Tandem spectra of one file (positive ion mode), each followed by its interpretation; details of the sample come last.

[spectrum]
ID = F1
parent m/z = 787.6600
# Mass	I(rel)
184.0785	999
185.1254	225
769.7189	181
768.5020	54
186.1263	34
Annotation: Tentative composition C45H90N2O6P+. The selected precursor is its M+2 isotope peak. It comes off at 22.0 min.

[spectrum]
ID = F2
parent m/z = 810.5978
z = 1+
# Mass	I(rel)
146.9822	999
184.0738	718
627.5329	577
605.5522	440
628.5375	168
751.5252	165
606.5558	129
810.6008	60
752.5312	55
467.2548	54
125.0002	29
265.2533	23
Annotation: The ion is C44H86NNaO8P+. This scan alone may not settle the call. It comes off at 21.9 min.
Fragment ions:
146.9822: C2H5NaO4P+
467.2548: C23H41NaO6P+
605.5522: C39H73O4+
751.5252: C41H77NaO8P+ loss of C3H9N
810.6008: precursor

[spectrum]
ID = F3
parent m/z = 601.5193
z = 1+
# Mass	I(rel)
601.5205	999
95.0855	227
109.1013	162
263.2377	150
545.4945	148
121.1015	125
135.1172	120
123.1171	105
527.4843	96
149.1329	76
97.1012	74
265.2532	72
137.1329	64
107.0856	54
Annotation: Tentative composition C39H69O4+. It comes off at 22.5 min.
Fragment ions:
95.0855: C7H11+
97.1012: C7H13+
107.0856: C8H11+
109.1013: C8H13+
121.1015: C9H13+
123.1171: C9H15+
135.1172: C10H15+
137.1329: C10H17+
149.1329: C11H17+
263.2377: C18H31O+
265.2532: C18H33O+
527.4843: C36H63O2+ loss of C3H6O2
545.4945: C36H65O3+ loss of C3H4O
601.5205: precursor

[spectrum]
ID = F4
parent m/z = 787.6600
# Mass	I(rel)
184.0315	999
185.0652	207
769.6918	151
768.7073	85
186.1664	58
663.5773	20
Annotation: Tentatively the lipid SM 40:2;O2 (C45H89N2O6P, [M+H]+). The selected precursor is its M+2 isotope peak. It comes off at 22.3 min.

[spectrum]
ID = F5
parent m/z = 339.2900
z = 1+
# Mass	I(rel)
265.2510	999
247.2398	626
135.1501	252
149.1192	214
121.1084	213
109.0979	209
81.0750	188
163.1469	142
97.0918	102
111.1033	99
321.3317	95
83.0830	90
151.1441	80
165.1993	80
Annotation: C21H39O3+; most likely C21H38O3 as [M+H]+. No structure assigned. It comes off at 22.5 min.

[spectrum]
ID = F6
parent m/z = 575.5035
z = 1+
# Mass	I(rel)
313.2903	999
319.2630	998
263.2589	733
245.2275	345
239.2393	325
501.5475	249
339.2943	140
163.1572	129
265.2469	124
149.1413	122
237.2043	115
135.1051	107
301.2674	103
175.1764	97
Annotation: Tentative composition C37H67O4+. It comes off at 22.3 min.
Fragment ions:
245.2275: C18H29+
313.2903: C23H37+
319.2630: C21H35O2+

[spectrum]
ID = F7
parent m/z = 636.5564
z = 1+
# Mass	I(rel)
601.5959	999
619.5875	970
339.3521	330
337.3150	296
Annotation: Likely inorganic or metal-containing ion. It comes off at 22.4 min.

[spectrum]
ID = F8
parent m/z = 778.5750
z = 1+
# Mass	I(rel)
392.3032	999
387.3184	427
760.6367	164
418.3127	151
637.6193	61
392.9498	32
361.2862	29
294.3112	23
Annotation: The ion is C45H81NO7P+. This scan alone may not settle the call. It comes off at 21.9 min.

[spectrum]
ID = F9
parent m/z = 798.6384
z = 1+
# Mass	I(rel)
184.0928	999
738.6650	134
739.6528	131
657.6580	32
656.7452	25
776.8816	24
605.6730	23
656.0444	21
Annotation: The ion is C46H89NO7P+. This scan alone may not settle the call. It comes off at 22.4 min.

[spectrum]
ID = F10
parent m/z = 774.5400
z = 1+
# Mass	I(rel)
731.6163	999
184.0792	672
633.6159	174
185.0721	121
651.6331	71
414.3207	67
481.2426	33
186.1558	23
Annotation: Tentative composition C43H78NNaO7P+. This scan alone may not settle the call. Much of the strong signal is not assigned to this ion. It comes off at 21.9 min.

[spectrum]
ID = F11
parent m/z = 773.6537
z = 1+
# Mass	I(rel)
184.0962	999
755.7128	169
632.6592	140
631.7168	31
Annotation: Tentatively the lipid SM 39:1;O2 (C44H89N2O6P, [M+H]+). It comes off at 22.4 min.
Fragment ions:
184.0962: C9H14NO3+

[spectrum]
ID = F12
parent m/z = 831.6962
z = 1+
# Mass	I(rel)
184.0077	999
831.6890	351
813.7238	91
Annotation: Likely the lipid SM 42:1;O3 (C47H95N2O7P, [M+H]+). This scan alone may not settle the call. It comes off at 22.5 min.

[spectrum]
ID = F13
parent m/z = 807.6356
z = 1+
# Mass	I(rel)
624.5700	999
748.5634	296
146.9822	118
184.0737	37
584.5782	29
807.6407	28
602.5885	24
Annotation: Tentatively the lipid SM 40:2;O2 (C45H89N2O6P, [M+Na]+). It comes off at 22.4 min.
Fragment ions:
146.9822: C2H5NaO4P+
748.5634: C42H80NNaO6P+ loss of C3H9N
807.6407: precursor

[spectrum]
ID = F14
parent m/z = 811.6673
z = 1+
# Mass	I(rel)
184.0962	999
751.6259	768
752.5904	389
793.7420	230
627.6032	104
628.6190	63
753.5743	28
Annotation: Likely the lipid SM 42:3;O2 (C47H91N2O6P, [M+H]+). This scan alone may not settle the call. It comes off at 22.1 min.
Fragment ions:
184.0962: C9H14NO3+
751.6259: C45H86NO5P+•

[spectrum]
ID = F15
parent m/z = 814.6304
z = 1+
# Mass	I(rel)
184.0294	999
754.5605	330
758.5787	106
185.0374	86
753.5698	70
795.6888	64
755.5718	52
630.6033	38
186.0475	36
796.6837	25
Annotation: Tentative composition C46H89NO8P+. This scan alone may not settle the call. It comes off at 22.1 min.
Fragment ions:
184.0294: C8H9O3P+•
185.0374: C8H10O3P+

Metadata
Species: Homo sapiens
Mass spectrometer: LTQ Velos ETD
Clinical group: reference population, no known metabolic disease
Material: blood plasma
Method: LC-MS/MS lipidomics positive mode
Dataset: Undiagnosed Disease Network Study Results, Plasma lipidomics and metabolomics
